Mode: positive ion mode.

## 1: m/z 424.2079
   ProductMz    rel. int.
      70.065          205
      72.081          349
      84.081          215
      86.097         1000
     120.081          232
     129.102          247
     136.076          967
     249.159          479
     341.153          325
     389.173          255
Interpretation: Losses from the precursor: H2O + NH3 to 389.173. [M+H]+ of C20H29N3O7; a weak lead is Ile-Tyr-Glu, CCC(C)C(N)C(=O)NC(Cc1ccc(O)cc1)C(=O)NC(CCC(=O)O)C(=O)O or something close to it. Class: Polypeptides. A better scan would help confirm this. RT 78 s.
Possible structures for C20H29N3O7 [M+H]+ (probability): Ile-Tyr-Glu, CCC(C)C(N)C(=O)NC(Cc1ccc(O)cc1)C(=O)NC(CCC(=O)O)C(=O)O (0.39); Leu-Tyr-Glu, CC(C)CC(N)C(=O)NC(Cc1ccc(O)cc1)C(=O)NC(CCC(=O)O)C(=O)O (0.07); other (0.54)

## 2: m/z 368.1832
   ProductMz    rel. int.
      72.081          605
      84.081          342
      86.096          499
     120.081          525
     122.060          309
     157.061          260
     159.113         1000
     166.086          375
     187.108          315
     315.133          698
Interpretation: By mass alone: 86.096 C5H12N+, 84.081 C5H10N+, 72.081 C4H10N+. Candidate ion formulas, none certain: C17H26N3O6+ 0.19. RT 72 s.

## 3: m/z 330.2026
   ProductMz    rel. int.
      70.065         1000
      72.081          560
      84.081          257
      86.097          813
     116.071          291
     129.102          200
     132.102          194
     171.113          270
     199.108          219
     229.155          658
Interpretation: Ion C15H28N3O5+, likely [M+H]+ of C15H27N3O5; structure open. Class: Carboxylic acids and derivatives. RT 76 s.
Possible structures for C15H27N3O5 [M+H]+ (probability): Thr-Ile-Pro, CCC(C)C(NC(=O)C(N)C(C)O)C(=O)N1CCCC1C(=O)O (0.18); Thr-Pro-Ile, CCC(C)C(NC(=O)C1CCCN1C(=O)C(N)C(C)O)C(=O)O (0.04); other (0.78)

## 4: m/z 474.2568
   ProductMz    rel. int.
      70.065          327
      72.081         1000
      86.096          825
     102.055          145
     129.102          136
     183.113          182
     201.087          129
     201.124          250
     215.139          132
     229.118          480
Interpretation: Ion C20H36N5O8+, likely [M+H]+ of C20H35N5O8; structure open. RT 73 s.

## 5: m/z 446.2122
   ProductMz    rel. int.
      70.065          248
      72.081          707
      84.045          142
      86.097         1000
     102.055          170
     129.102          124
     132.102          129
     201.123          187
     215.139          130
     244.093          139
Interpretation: By mass alone: 102.055 C4H8NO2+, 86.097 C5H12N+, 84.045 C4H6NO+, 72.081 C4H10N+, 70.065 C4H8N+. Candidate ion formulas, none certain: C19H32N3O9+ 0.17. RT 78 s.

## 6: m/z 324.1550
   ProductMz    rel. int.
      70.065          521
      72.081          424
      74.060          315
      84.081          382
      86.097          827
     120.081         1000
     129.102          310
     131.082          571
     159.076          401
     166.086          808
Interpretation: Fragments: 166.086 C9H12NO2+, 131.082 C5H11N2O2+, 86.097 C5H12N+, 70.065 C4H8N+. Likely Ala-Ser-Phe, CC(N)C(=O)NC(CO)C(=O)NC(Cc1ccccc1)C(=O)O or a close isomer (C15H21N3O5, [M+H]+). Class: Polypeptides. RT 77 s.
Possible structures for C15H21N3O5 [M+H]+ (probability): Ala-Ser-Phe, CC(N)C(=O)NC(CO)C(=O)NC(Cc1ccccc1)C(=O)O (0.74); other (0.26)

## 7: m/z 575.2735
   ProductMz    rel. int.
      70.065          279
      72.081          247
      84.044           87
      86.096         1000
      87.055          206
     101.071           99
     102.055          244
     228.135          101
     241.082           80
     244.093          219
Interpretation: By mass alone: 102.055 C4H8NO2+, 87.055 C3H7N2O+, 86.096 C5H12N+, 72.081 C4H10N+, 70.065 C4H8N+. RT 74 s.

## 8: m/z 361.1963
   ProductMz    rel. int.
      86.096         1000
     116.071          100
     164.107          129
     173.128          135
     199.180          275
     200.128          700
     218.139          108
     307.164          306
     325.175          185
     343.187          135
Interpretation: Losses from the precursor: H2O to 343.187, 2 H2O to 325.175, 3 H2O to 307.164. Ion C16H29N2O7+, likely [M+H]+ of C16H28N2O7; structure open. Class: Carboxylic acids and derivatives. RT 81 s.

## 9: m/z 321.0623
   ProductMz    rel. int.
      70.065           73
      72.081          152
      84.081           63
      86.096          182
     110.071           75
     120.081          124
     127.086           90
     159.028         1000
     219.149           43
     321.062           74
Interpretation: [M+Na]+ of C11H14N4O4S; a weak lead is 5'-Methylthioinosine, CSCC1OC(n2cnc3c(=O)[nH]cnc32)C(O)C1O or something close to it. RT 80 s.
Possible structures for C11H14N4O4S [M+Na]+ (probability): 5'-Methylthioinosine, CSCC1OC(n2cnc3c(=O)[nH]cnc32)C(O)C1O (0.24); CC1(n2cnc3c(=O)[nH]cnc32)OC(CO)C(O)C1S (0.06); other (0.70)

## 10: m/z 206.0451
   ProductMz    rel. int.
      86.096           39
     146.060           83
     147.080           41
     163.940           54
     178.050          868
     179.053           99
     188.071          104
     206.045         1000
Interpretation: Losses from the precursor: CO to 178.050. [M+H]+ of C10H7NO4, probably xanthurenic acid, O=C(O)c1cc(O)c2cccc(O)c2n1. Class: Quinolines and derivatives. RT 75 s.
Possible structures for C10H7NO4 [M+H]+ (probability): xanthurenic acid, O=C(O)c1cc(O)c2cccc(O)c2n1 (0.73); other (0.27)

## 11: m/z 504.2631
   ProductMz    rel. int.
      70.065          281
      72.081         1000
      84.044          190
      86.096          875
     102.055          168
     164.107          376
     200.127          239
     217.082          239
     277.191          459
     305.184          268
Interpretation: Fragments: 277.191 C16H25N2O2+, 164.107 C10H14NO+, 86.096 C5H12N+, 72.081 C4H10N+. Tentative composition C21H38N5O9+. RT 78 s.

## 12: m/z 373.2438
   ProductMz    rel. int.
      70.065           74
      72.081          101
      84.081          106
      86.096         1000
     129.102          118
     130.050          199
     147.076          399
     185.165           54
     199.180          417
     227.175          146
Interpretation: [M+H]+ of C17H32N4O5; a weak lead is Ile-Ile-Gln, CCC(C)C(N)C(=O)NC(C(=O)NC(CCC(N)=O)C(=O)O)C(C)CC or something close to it. Class: Polypeptides. RT 80 s.
Possible structures for C17H32N4O5 [M+H]+ (probability): Ile-Ile-Gln, CCC(C)C(N)C(=O)NC(C(=O)NC(CCC(N)=O)C(=O)O)C(C)CC (0.12); Ile-Leu-Gln, CCC(C)C(N)C(=O)NC(CC(C)C)C(=O)NC(CCC(N)=O)C(=O)O (0.04); Leu-Leu-Gln, CC(C)CC(N)C(=O)NC(CC(C)C)C(=O)NC(CCC(N)=O)C(=O)O (0.03); other (0.81)

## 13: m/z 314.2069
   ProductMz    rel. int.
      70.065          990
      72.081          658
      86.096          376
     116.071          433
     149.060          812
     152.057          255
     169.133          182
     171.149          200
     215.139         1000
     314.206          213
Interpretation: Peaks explained: 215.139 C10H19N2O3+, 149.060 C9H9O2+, 116.071 C5H10NO2+, 86.096 C5H12N+, 72.081 C4H10N+, 70.065 C4H8N+. Ion C15H28N3O4+, likely [M+H]+ of C15H27N3O4; structure open. RT 73 s.

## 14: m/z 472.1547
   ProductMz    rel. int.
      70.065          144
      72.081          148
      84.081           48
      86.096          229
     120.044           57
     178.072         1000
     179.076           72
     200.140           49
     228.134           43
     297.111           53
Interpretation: Tentatively 10-Formyldihydrofolate, Nc1nc2c(c(=O)[nH]1)N=C(CN(C=O)c1ccc(C(=O)NC(CCC(=O)O)C(=O)O)cc1)CN2 (C20H21N7O7, [M+H]+). RT 81 s.
Possible structures for C20H21N7O7 [M+H]+ (probability): 10-Formyldihydrofolate, Nc1nc2c(c(=O)[nH]1)N=C(CN(C=O)c1ccc(C(=O)NC(CCC(=O)O)C(=O)O)cc1)CN2 (0.67); Nc1nc2c(c(=O)[nH]1)N=C(CNc1ccc(C(=O)NC(CCC(=O)OC=O)C(=O)O)cc1)CN2 (0.07); Nc1nc2c(c(=O)[nH]1)N(C=O)C(CNc1ccc(C(=O)NC(CCC(=O)O)C(=O)O)cc1)C=N2 (0.05); Nc1nc2c(c(=O)[nH]1)N=C(CNc1ccc(C(=O)N(C=O)C(CCC(=O)O)C(=O)O)cc1)CN2 (0.04); other (0.17)

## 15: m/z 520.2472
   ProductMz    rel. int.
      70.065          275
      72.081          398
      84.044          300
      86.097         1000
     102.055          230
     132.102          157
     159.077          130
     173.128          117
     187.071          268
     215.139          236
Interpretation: By mass alone: 102.055 C4H8NO2+, 86.097 C5H12N+, 84.044 C4H6NO+, 72.081 C4H10N+, 70.065 C4H8N+. RT 75 s.

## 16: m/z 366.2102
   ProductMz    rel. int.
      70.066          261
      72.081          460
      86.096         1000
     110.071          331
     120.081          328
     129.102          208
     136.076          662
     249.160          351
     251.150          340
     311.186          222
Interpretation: Tentative composition C14H33NNaO8+. This ion alone may not settle the call. RT 73 s.

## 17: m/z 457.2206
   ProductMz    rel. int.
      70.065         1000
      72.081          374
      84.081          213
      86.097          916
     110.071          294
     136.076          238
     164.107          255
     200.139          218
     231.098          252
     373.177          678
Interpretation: Tentative composition C21H33N2O9+. A better scan would help confirm this. RT 77 s.

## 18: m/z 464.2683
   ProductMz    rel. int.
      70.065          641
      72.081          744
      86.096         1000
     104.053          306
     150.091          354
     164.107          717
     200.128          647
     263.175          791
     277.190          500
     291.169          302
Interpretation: By mass alone: 86.096 C5H12N+, 72.081 C4H10N+, 70.065 C4H8N+. RT 74 s.

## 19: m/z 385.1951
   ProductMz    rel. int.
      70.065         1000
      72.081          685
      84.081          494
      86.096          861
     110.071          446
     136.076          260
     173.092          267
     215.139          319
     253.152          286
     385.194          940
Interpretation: Losses from the precursor: C5H8O4 to 253.152. Tentative composition C16H30N2NaO7+. This ion alone may not settle the call. RT 74 s.

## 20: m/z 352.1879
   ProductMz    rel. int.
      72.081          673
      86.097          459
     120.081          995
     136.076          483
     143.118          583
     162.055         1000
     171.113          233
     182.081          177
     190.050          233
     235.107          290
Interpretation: [M+H]+ of C17H25N3O5; a weak lead is Val-Ala-Tyr, CC(NC(=O)C(N)C(C)C)C(=O)NC(Cc1ccc(O)cc1)C(=O)O or something close to it. RT 74 s.

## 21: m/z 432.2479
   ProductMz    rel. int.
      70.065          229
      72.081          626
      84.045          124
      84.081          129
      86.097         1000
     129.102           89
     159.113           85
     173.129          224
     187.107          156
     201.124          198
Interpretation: Tentative composition C18H34N5O7+. A better scan would help confirm this. RT 79 s.

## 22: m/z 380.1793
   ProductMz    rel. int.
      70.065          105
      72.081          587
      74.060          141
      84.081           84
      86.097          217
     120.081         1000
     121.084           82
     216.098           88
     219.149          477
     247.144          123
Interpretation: Assigned ions: 247.144 C14H19N2O2+, 219.149 C13H19N2O+, 86.097 C5H12N+, 74.060 C3H8NO+, 72.081 C4H10N+, 70.065 C4H8N+. Likely Val-Phe-Asp, CC(C)C(N)C(=O)NC(Cc1ccccc1)C(=O)NC(CC(=O)O)C(=O)O or a close isomer (C18H25N3O6, [M+H]+). RT 78 s.
Possible structures for C18H25N3O6 [M+H]+ (probability): Val-Phe-Asp, CC(C)C(N)C(=O)NC(Cc1ccccc1)C(=O)NC(CC(=O)O)C(=O)O (0.70); other (0.30)

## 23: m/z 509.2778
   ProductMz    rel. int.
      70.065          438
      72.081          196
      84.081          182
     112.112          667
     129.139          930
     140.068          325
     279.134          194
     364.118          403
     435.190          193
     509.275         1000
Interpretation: Ion C28H37N4O5+, likely [M+H]+ of C28H36N4O5; structure open. A better scan would help confirm this. RT 76 s.

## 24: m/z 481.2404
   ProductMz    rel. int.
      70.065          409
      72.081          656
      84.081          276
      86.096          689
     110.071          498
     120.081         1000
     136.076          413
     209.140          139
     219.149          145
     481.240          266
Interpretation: By mass alone: 86.096 C5H12N+, 84.081 C5H10N+, 72.081 C4H10N+, 70.065 C4H8N+. RT 78 s.

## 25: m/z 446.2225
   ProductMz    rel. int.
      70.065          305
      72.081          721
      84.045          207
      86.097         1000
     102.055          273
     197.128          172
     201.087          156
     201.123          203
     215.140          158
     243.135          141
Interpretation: By mass alone: 102.055 C4H8NO2+, 86.097 C5H12N+, 84.045 C4H6NO+, 72.081 C4H10N+, 70.065 C4H8N+. RT 73 s.

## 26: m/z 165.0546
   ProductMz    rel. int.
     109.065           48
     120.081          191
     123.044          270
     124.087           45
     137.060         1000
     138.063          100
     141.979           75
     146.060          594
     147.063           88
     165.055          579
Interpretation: Losses from the precursor: CO to 137.060, C2H2O to 123.044. RT 77 s.

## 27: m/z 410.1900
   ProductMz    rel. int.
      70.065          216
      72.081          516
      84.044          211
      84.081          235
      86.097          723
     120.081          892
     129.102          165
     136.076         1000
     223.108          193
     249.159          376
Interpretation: Fragment formulas: 249.159 C14H21N2O2+, 136.076 C8H10NO+, 86.097 C5H12N+, 84.081 C5H10N+, 72.081 C4H10N+, 70.065 C4H8N+. Ion C19H28N3O7+, likely [M+H]+ of C19H27N3O7; structure open. Class: Polypeptides. RT 77 s.
Possible structures for C19H27N3O7 [M+H]+ (probability): Leu-Tyr-Asp, CC(C)CC(N)C(=O)NC(Cc1ccc(O)cc1)C(=O)NC(CC(=O)O)C(=O)O (0.25); Ile-Tyr-Asp, CCC(C)C(N)C(=O)NC(Cc1ccc(O)cc1)C(=O)NC(CC(=O)O)C(=O)O (0.06); other (0.69)

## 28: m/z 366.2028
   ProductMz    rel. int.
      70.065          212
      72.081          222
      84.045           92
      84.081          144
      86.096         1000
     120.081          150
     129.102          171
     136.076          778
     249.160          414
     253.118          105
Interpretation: [M+H]+ of C18H27N3O5; a weak lead is Tyr-Ile-Ala, CCC(C)C(NC(=O)C(N)Cc1ccc(O)cc1)C(=O)NC(C)C(=O)O or something close to it. RT 80 s.

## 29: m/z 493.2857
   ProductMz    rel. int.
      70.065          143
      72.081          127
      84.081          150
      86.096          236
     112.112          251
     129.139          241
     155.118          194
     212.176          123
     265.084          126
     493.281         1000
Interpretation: By mass alone: 129.139 C7H17N2+, 112.112 C7H14N+, 86.096 C5H12N+, 84.081 C5H10N+, 70.065 C4H8N+. Candidate ion formulas, none certain: C21H41N4O9+ 0.08. RT 77 s.

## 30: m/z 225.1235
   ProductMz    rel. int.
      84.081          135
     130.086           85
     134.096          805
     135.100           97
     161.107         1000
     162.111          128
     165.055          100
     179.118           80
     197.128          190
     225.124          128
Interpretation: Losses from the precursor: CO to 197.128, CH2O2 + H2O to 161.107. Ion C11H17N2O3+, likely [M+H]+ of C11H16N2O3; structure open. Class: Carboxylic acids and derivatives. RT 76 s.
Possible structures for C11H16N2O3 [M+H]+ (probability): 2-amino-6-(2-formylpyrrol-1-yl)hexanoic acid, NC(CCCCn1cccc1C=O)C(=O)O (0.20); O=CNC(CCCCn1cccc1)C(=O)O (in silico) (0.05); other (0.75)

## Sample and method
Source: Mus musculus
MS platform: Q Exactive
Strain: C57BL/6N
Method: C18 UHPLC, Q Exactive, positive mode
Material: feces
Study: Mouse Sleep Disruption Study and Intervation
Keywords: Sleep Disruption
Repository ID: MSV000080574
